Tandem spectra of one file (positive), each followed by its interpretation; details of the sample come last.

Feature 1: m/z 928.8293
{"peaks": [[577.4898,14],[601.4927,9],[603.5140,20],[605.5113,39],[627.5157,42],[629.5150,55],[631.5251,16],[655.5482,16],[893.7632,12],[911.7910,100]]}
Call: Best ion formula, uncertain: C59H110NO6+. Retention 28.3 min.

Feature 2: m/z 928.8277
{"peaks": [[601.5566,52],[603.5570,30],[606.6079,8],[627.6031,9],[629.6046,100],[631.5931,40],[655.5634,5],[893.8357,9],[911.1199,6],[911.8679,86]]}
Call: Ion formula C59H110NO6+; adduct and structure open. A better scan would help confirm this. Retention 28.2 min.

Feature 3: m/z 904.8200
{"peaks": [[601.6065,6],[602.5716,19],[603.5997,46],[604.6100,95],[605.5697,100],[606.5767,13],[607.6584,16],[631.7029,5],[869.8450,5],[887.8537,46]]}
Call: Best ion formula, uncertain: C57H108NO6+. The selected precursor is its M+2 isotope peak. Retention 28.2 min.

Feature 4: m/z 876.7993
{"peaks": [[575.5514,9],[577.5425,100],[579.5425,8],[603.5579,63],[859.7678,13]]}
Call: Best ion formula, uncertain: C55H106NO6+. Retention 28.2 min.

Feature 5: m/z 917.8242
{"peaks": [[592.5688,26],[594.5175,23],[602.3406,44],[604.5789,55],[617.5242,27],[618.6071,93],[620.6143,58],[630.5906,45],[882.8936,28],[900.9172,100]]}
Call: Best ion formula, uncertain: C57H109N2O6+. A better scan would help confirm this. Retention 28.3 min.

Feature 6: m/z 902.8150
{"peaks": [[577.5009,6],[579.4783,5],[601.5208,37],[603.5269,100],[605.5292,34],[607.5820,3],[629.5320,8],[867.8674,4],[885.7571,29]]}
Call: Ion formula C57H108NO6+; adduct and structure open. A better scan would help confirm this. Retention 28.4 min.

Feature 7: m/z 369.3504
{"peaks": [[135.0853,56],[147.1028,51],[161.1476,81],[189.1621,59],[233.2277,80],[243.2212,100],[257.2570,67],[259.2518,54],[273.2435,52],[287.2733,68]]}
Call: Best ion formula, uncertain: C27H45+. A better scan would help confirm this. Much of the strong signal is not assigned to this ion. Retention 28.2 min.

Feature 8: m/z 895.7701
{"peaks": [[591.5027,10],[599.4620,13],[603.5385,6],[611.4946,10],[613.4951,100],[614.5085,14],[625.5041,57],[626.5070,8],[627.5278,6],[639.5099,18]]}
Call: Ion formula C56H104NaO6+; adduct and structure open. A better scan would help confirm this. Retention 28.4 min.

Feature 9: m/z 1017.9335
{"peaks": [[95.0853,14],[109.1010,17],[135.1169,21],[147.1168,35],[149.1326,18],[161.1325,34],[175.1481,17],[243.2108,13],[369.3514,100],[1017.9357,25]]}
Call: By mass alone: 161.1325 C12H17+, 149.1326 C11H17+, 147.1168 C11H15+, 135.1169 C10H15+, 109.1010 C8H13+, 95.0853 C7H11+. Retention 28.5 min.

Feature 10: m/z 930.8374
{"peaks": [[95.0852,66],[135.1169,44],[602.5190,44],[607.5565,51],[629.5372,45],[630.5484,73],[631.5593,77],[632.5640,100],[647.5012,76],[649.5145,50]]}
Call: Best ion formula, uncertain: C59H110NO6+. The selected precursor is its M+2 isotope peak. Retention 28.4 min.

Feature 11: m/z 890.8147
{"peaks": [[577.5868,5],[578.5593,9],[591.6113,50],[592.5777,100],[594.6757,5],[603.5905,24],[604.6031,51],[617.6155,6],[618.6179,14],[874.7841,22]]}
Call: Ion formula C56H108NO6+; adduct and structure open. Likely class: Glycerolipids. A better scan would help confirm this. Retention 28.3 min.
Peak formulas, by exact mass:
604.6031: C40H78NO2+
618.6179: C41H80NO2+
874.7841: C55H104NO6+ (CH4 lost)

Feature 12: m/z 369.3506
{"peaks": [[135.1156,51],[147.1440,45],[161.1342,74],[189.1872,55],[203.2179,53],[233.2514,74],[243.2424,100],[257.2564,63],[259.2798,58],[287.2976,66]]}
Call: Best ion formula, uncertain: C27H45+. A better scan would help confirm this. Much of the strong signal is not assigned to this ion. Retention 28.4 min.

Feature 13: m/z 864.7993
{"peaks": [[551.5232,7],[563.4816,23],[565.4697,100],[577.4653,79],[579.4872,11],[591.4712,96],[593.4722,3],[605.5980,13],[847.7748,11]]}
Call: Ion formula C54H106NO6+; adduct and structure open. A better scan would help confirm this. Much of the strong signal is not assigned to this ion. Retention 28.4 min.

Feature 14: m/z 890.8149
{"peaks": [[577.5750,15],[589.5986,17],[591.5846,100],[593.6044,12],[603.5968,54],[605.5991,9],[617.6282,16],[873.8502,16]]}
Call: Best ion formula, uncertain: C56H108NO6+. A better scan would help confirm this. Retention 28.5 min.

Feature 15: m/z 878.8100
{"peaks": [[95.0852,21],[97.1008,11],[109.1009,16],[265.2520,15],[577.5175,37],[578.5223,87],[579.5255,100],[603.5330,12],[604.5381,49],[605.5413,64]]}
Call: Best ion formula, uncertain: C55H106NO6+. The selected precursor is its M+2 isotope peak. Retention 28.2 min.

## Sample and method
MS platform: LTQ Velos ETD
Method: LC-MS/MS lipidomics, positive mode
Run type: pooled QC
Title: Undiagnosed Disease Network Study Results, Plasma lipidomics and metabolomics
